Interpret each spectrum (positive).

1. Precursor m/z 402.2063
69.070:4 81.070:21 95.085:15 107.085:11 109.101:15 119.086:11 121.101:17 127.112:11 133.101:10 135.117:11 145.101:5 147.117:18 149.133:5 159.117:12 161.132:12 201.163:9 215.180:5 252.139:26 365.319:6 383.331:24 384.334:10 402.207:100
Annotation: By mass alone: 161.132 C12H17+, 159.117 C12H15+, 149.133 C11H17+, 145.101 C11H13+, 133.101 C10H13+, 121.101 C9H13+, 119.086 C9H11+, 109.101 C8H13+, 107.085 C8H11+, 95.085 C7H11+, 81.070 C6H9+, 69.070 C5H9+. tR 4.7 min.

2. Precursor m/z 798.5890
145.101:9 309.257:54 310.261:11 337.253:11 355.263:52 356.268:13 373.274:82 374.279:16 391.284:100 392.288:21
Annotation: Likely 12-Ketolithocholic acid, CC(CCC(=O)O)C1CCC2C3CCC4CC(O)CCC4(C)C3CC(=O)C12C or a close isomer (C24H38O4, [2M+NH4]+). Class: Steroids and steroid derivatives. Another ion of the same compound would help confirm this. Confidence 0.75. tR 4.7 min.
Peaks:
  m/z 145.101 C11H13+
  m/z 309.257 C23H33+
  m/z 337.253 C24H33O+
  m/z 355.263 C24H35O2+
  m/z 373.274 C24H37O3+
  m/z 391.284 C24H39O4+

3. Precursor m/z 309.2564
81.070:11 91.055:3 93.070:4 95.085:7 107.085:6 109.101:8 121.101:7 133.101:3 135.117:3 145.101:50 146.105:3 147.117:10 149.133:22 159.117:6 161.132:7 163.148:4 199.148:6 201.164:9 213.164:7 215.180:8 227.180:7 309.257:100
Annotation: Best ion formula, uncertain: C21H34Na+. Another ion of the same compound would help confirm this. Confidence 0.89. tR 4.7 min.
Peaks:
  m/z 81.070 C6H9+
  m/z 91.055 C7H7+
  m/z 93.070 C7H9+
  m/z 95.085 C7H11+
  m/z 107.085 C8H11+
  m/z 109.101 C8H13+
  m/z 121.101 C9H13+ loss of C12H21Na
  m/z 133.101 C10H13+ loss of C11H21Na
  m/z 135.117 C10H15+ loss of C11H19Na
  m/z 145.101 C11H13+ loss of C10H21Na
  m/z 147.117 C11H15+ loss of C10H19Na
  m/z 149.133 C11H17+ loss of C10H17Na
  m/z 159.117 C12H15+ loss of C9H19Na
  m/z 161.132 C12H17+ loss of C9H17Na
  m/z 163.148 C12H19+ loss of C9H15Na
  m/z 201.164 C15H21+ loss of C6H13Na
  m/z 215.180 C16H23+ loss of C5H11Na
  m/z 309.257 C21H34Na+ precursor

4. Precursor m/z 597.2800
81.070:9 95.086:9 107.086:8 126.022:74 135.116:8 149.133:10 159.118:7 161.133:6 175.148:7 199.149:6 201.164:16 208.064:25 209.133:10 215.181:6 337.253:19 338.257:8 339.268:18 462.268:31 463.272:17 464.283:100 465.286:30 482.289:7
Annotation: By mass alone: 161.133 C12H17+, 159.118 C12H15+, 149.133 C11H17+, 107.086 C8H11+, 95.086 C7H11+, 81.070 C6H9+. tR 4.8 min.

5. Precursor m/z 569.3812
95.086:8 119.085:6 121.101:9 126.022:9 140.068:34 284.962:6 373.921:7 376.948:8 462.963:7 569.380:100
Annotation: By mass alone: 121.101 C9H13+, 119.085 C9H11+, 95.086 C7H11+. tR 4.8 min.

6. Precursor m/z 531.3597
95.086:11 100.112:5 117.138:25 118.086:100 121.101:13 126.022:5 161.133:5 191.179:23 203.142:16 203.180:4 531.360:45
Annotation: By mass alone: 118.086 C5H12NO2+, 117.138 C6H17N2+, 100.112 C6H14N+, 95.086 C7H11+. tR 4.8 min.

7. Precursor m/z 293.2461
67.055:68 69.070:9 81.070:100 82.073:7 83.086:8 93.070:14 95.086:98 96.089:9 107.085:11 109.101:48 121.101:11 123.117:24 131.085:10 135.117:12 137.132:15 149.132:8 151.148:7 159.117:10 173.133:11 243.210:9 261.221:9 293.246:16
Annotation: A weak lead: FA 18:3 methyl ester, C19H32O2, [M+H]+. A better scan would help confirm this. Confidence 0.60. tR 4.8 min.
Peaks:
  m/z 67.055 C5H7+
  m/z 69.070 C5H9+
  m/z 81.070 C6H9+
  m/z 83.086 C6H11+
  m/z 93.070 C7H9+
  m/z 95.086 C7H11+ loss of C12H22O2
  m/z 107.085 C8H11+ loss of C11H22O2
  m/z 109.101 C8H13+ loss of C11H20O2
  m/z 121.101 C9H13+ loss of C10H20O2
  m/z 123.117 C9H15+ loss of C10H18O2
  m/z 131.085 C10H11+ loss of C9H22O2
  m/z 135.117 C10H15+ loss of C9H18O2
  m/z 137.132 C10H17+ loss of C9H16O2
  m/z 149.132 C11H17+ loss of C8H16O2
  m/z 151.148 C11H19+ loss of C8H14O2
  m/z 159.117 C12H15+ loss of C7H18O2
  m/z 243.210 C18H27+ loss of CH6O2
  m/z 261.221 C18H29O+ loss of CH4O
  m/z 293.246 C19H33O2+ precursor

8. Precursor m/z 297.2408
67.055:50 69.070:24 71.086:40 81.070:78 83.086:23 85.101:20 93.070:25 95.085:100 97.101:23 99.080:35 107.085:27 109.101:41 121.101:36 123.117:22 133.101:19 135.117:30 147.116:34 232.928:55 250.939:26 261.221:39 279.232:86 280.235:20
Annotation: Ion formula C18H33O3+; adduct and structure open. A better scan would help confirm this. Confidence 0.94. tR 4.8 min.
Peaks:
  m/z 67.055 C5H7+
  m/z 69.070 C5H9+
  m/z 71.086 C5H11+
  m/z 81.070 C6H9+
  m/z 83.086 C6H11+
  m/z 85.101 C6H13+
  m/z 93.070 C7H9+
  m/z 95.085 C7H11+
  m/z 97.101 C7H13+
  m/z 99.080 C6H11O+ loss of C12H22O2
  m/z 107.085 C8H11+ loss of C10H22O3
  m/z 109.101 C8H13+ loss of C10H20O3
  m/z 121.101 C9H13+ loss of C9H20O3
  m/z 123.117 C9H15+ loss of C9H18O3
  m/z 133.101 C10H13+ loss of C8H20O3
  m/z 135.117 C10H15+ loss of C8H18O3
  m/z 147.116 C11H15+ loss of C7H18O3
  m/z 261.221 C18H29O+ loss of 2 H2O
  m/z 279.232 C18H31O2+ loss of H2O

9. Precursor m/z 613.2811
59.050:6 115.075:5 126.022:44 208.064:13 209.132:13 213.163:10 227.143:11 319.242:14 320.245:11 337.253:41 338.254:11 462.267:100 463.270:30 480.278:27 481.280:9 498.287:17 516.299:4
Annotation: [M+NH4]+ of C26H45NO10S2; a weak lead is 3-Sulfocholyltaurine, CC(CCC(=O)NCCS(=O)(=O)O)C1CCC2C3C(O)CC4CC(OS(=O)(=O)O)CCC4(C)C3CC(O)C12C or something close to it. Class: Steroids and steroid derivatives. Confidence 0.52. tR 4.9 min.
Ranked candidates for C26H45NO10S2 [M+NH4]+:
  3-Sulfocholyltaurine, CC(CCC(=O)NCCS(=O)(=O)O)C1CCC2C3C(O)CC4CC(OS(=O)(=O)O)CCC4(C)C3CC(O)C12C, p=0.28
  CC(CCC(=O)NCCS(=O)(=O)O)C1CCC2C3C(OS(=O)(=O)O)CC4CC(O)CCC4(C)C3CC(O)C12C, p=0.14
  CC(CCC(=O)NCCS(=O)(=O)O)C1CCC2C3C(O)CC4CC(O)CCC4(C)C3CC(OS(=O)(=O)O)C12C (in silico), p=0.03
  none of these, p=0.55
Peaks:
  m/z 59.050 C3H7O+
  m/z 115.075 C6H11O2+
  m/z 126.022 C2H8NO3S+
  m/z 208.064 C7H14NO4S+
  m/z 213.163 C16H21+
  m/z 227.143 C16H19O+
  m/z 516.299 C26H46NO7S+ loss of H3NO3S

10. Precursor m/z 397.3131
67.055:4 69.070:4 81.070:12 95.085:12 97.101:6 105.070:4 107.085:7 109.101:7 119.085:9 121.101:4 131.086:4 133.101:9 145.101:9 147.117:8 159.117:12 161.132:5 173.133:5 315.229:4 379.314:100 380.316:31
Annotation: Ion formula C27H41O2+; adduct and structure open. A better scan would help confirm this. Much of the strong signal is not assigned to this ion. tR 4.9 min.

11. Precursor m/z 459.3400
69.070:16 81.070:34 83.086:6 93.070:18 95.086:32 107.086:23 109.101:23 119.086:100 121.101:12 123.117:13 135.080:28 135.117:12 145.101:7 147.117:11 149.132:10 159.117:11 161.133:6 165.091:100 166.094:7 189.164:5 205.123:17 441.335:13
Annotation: Ranked ion formulas (unconfirmed): C24H47N2O6+, score 0.08. By mass alone: 161.133 C12H17+, 159.117 C12H15+, 147.117 C11H15+, 145.101 C11H13+, 135.117 C10H15+, 123.117 C9H15+, 119.086 C9H11+, 109.101 C8H13+, 107.086 C8H11+, 95.086 C7H11+, 93.070 C7H9+, 83.086 C6H11+, 81.070 C6H9+, 69.070 C5H9+. tR 4.9 min.

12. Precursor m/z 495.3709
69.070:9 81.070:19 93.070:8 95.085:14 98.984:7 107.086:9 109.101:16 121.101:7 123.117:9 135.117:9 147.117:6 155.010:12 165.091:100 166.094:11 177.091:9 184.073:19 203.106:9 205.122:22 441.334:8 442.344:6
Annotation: C29H51O6+; most likely C29H50O6 as [M+H]+. No structure assigned. Class: Prenol lipids. A better scan would help confirm this. Confidence 0.85. tR 4.9 min.
Peaks:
  m/z 69.070 C5H9+
  m/z 81.070 C6H9+
  m/z 93.070 C7H9+
  m/z 95.085 C7H11+
  m/z 107.086 C8H11+
  m/z 109.101 C8H13+
  m/z 121.101 C9H13+
  m/z 123.117 C9H15+
  m/z 135.117 C10H15+
  m/z 147.117 C11H15+
  m/z 165.091 C10H13O2+
  m/z 177.091 C11H13O2+
  m/z 203.106 C13H15O2+
  m/z 205.122 C13H17O2+
  m/z 441.334 C29H45O3+ loss of 3 H2O

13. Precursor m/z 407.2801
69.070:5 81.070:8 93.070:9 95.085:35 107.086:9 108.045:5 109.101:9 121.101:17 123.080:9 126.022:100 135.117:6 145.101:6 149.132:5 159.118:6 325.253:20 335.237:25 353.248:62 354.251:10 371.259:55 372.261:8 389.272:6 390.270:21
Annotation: C24H39O5+; most likely C24H38O5 as [M+H]+. No structure assigned. Class: Steroids and steroid derivatives. Confidence 0.95. tR 4.9 min.
Peaks:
  m/z 69.070 C5H9+
  m/z 81.070 C6H9+
  m/z 93.070 C7H9+
  m/z 95.085 C7H11+
  m/z 107.086 C8H11+
  m/z 109.101 C8H13+
  m/z 121.101 C9H13+
  m/z 123.080 C8H11O+
  m/z 135.117 C10H15+
  m/z 145.101 C11H13+
  m/z 149.132 C11H17+
  m/z 159.118 C12H15+
  m/z 325.253 C23H33O+ loss of CH6O4
  m/z 335.237 C24H31O+ loss of H8O4
  m/z 353.248 C24H33O2+ loss of 3 H2O
  m/z 371.259 C24H35O3+ loss of 2 H2O
  m/z 389.272 C24H37O4+ loss of H2O

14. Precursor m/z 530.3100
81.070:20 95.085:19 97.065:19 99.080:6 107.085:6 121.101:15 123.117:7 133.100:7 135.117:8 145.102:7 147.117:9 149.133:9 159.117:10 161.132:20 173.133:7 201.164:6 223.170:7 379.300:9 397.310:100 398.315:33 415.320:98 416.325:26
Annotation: Ranked ion formulas (unconfirmed): C30H44NO7+, score 0.42; C28H45NNaO7+, score 0.09. By mass alone: 173.133 C13H17+, 161.132 C12H17+, 159.117 C12H15+, 149.133 C11H17+, 147.117 C11H15+, 145.102 C11H13+, 121.101 C9H13+, 95.085 C7H11+, 81.070 C6H9+. tR 4.9 min.

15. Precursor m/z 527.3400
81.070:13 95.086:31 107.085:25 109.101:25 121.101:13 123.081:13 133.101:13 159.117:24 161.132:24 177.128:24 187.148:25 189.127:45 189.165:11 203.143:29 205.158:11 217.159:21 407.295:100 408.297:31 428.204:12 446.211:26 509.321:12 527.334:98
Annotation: Ranked ion formulas (unconfirmed): C29H51O6S+, score 0.19. By mass alone: 159.117 C12H15+, 133.101 C10H13+, 121.101 C9H13+, 109.101 C8H13+, 107.085 C8H11+, 95.086 C7H11+, 81.070 C6H9+. tR 4.9 min.

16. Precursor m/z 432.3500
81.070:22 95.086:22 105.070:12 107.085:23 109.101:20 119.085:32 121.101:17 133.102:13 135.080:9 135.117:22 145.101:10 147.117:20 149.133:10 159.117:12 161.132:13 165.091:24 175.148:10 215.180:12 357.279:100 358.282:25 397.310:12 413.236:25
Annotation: C27H46NO3+; most likely C27H42O3 as [M+NH4]+. No structure assigned. A better scan would help confirm this. Confidence 0.79. tR 4.9 min.
Peaks:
  m/z 81.070 C6H9+
  m/z 95.086 C7H11+
  m/z 105.070 C8H9+
  m/z 107.085 C8H11+
  m/z 109.101 C8H13+
  m/z 119.085 C9H11+
  m/z 121.101 C9H13+
  m/z 133.102 C10H13+
  m/z 135.080 C9H11O+
  m/z 135.117 C10H15+
  m/z 145.101 C11H13+
  m/z 147.117 C11H15+
  m/z 149.133 C11H17+
  m/z 159.117 C12H15+
  m/z 161.132 C12H17+
  m/z 165.091 C10H13O2+
  m/z 175.148 C13H19+
  m/z 215.180 C16H23+
  m/z 357.279 C24H37O2+ loss of C3H9NO
  m/z 397.310 C27H41O2+ loss of H2O + NH3

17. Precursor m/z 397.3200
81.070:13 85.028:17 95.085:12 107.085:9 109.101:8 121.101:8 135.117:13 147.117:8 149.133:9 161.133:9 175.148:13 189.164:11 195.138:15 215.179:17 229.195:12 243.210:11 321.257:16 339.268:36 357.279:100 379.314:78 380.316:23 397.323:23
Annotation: By mass alone: 161.133 C12H17+, 149.133 C11H17+, 135.117 C10H15+, 121.101 C9H13+, 109.101 C8H13+, 107.085 C8H11+, 95.085 C7H11+, 85.028 C4H5O2+, 81.070 C6H9+. tR 4.9 min.

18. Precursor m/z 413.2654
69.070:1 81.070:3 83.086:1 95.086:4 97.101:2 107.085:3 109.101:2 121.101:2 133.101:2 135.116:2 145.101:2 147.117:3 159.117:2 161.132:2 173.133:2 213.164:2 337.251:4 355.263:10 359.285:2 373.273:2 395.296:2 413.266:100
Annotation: C24H38NaO4+; most likely C24H38O4 as [M+Na]+. No structure assigned. Class: Steroids and steroid derivatives. Confidence 0.96. tR 5.0 min.
Ranked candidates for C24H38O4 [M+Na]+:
  Apocholic acid, CC(CCC(=O)O)C1CCC2=C3CCC4CC(O)CCC4(C)C3CC(O)C21C, p=0.21
  3a,7k-chenodeoxy-cholic-acid, CC(CCC(=O)O)C1CCC2C3C(=O)CC4CC(O)CCC4(C)C3CCC12C, p=0.19
  6beta-Hydroxy-3-oxo-5beta-cholan-24-oic Acid, CC(CCC(=O)O)C1CCC2C3CC(O)C4CC(=O)CCC4(C)C3CCC12C, p=0.06
  3beta-Hydroxy-11-oxo-5beta-cholan-24-oic Acid, CC(CCC(=O)O)C1CCC2C3CCC4CC(O)CCC4(C)C3C(=O)CC12C, p=0.06
  none of these, p=0.48
Peaks:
  m/z 69.070 C5H9+
  m/z 81.070 C6H9+
  m/z 83.086 C6H11+
  m/z 95.086 C7H11+
  m/z 97.101 C7H13+
  m/z 107.085 C8H11+
  m/z 109.101 C8H13+
  m/z 121.101 C9H13+
  m/z 133.101 C10H13+
  m/z 135.116 C10H15+
  m/z 145.101 C11H13+
  m/z 147.117 C11H15+
  m/z 159.117 C12H15+
  m/z 161.132 C12H17+
  m/z 173.133 C13H17+
  m/z 213.164 C16H21+
  m/z 413.266 C24H38NaO4+ precursor

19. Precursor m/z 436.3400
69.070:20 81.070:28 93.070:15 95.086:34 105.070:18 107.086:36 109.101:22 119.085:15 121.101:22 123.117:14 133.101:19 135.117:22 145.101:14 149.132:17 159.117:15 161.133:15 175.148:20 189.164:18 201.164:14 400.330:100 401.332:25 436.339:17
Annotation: Ion formula C26H46NO4+; adduct and structure open. A better scan would help confirm this. Confidence 0.97. tR 5.0 min.
Peaks:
  m/z 69.070 C5H9+
  m/z 81.070 C6H9+
  m/z 93.070 C7H9+
  m/z 95.086 C7H11+
  m/z 105.070 C8H9+
  m/z 107.086 C8H11+
  m/z 109.101 C8H13+
  m/z 119.085 C9H11+
  m/z 121.101 C9H13+
  m/z 123.117 C9H15+
  m/z 133.101 C10H13+
  m/z 135.117 C10H15+
  m/z 145.101 C11H13+
  m/z 149.132 C11H17+
  m/z 159.117 C12H15+
  m/z 161.133 C12H17+
  m/z 175.148 C13H19+
  m/z 189.164 C14H21+
  m/z 201.164 C15H21+
  m/z 436.339 C26H46NO4+ precursor

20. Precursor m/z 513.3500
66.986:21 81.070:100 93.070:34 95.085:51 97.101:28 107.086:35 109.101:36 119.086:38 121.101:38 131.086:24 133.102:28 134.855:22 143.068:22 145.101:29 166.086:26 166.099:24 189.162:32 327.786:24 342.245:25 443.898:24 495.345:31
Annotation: By mass alone: 145.101 C11H13+, 133.102 C10H13+, 131.086 C10H11+, 121.101 C9H13+, 119.086 C9H11+, 107.086 C8H11+, 97.101 C7H13+, 95.085 C7H11+, 93.070 C7H9+, 81.070 C6H9+. tR 5.0 min.

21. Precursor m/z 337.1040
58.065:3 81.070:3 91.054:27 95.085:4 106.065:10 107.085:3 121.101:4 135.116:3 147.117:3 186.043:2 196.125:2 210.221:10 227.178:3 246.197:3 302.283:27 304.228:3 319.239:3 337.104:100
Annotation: Best ion formula, uncertain: C18H18NaO5+. This spectrum alone may not be enough to confirm it. tR 5.0 min.

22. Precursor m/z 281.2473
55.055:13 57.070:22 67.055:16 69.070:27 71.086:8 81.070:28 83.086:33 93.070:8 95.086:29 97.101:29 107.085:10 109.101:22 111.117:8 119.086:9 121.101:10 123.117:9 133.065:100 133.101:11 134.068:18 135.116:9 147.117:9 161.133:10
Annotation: Ion formula C18H33O2+; adduct and structure open. Confidence 1.00. tR 5.0 min.
Peaks:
  m/z 55.055 C4H7+
  m/z 57.070 C4H9+
  m/z 67.055 C5H7+
  m/z 69.070 C5H9+
  m/z 71.086 C5H11+
  m/z 81.070 C6H9+
  m/z 83.086 C6H11+ loss of C12H22O2
  m/z 93.070 C7H9+ loss of C11H24O2
  m/z 95.086 C7H11+ loss of C11H22O2
  m/z 97.101 C7H13+ loss of C11H20O2
  m/z 107.085 C8H11+ loss of C10H22O2
  m/z 109.101 C8H13+ loss of C10H20O2
  m/z 111.117 C8H15+ loss of C10H18O2
  m/z 119.086 C9H11+ loss of C9H22O2
  m/z 121.101 C9H13+ loss of C9H20O2
  m/z 123.117 C9H15+ loss of C9H18O2
  m/z 133.101 C10H13+ loss of C8H20O2
  m/z 135.116 C10H15+ loss of C8H18O2
  m/z 147.117 C11H15+ loss of C7H18O2

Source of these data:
Source: Mus musculus
Acquired on: Q Exactive
Preparation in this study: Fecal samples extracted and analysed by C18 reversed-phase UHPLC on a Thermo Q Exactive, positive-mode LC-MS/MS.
Sample: method: C18 RP UHPLC, Q Exactive, positive mode; medium: high-fat diet; strain: C57BL/6N; latitude and longitude as deposited: 42.06 N, 87.67 W; time: before sleep disruption; material: feces; treatment: sleep disruption
Dataset: ONR MouseStudy
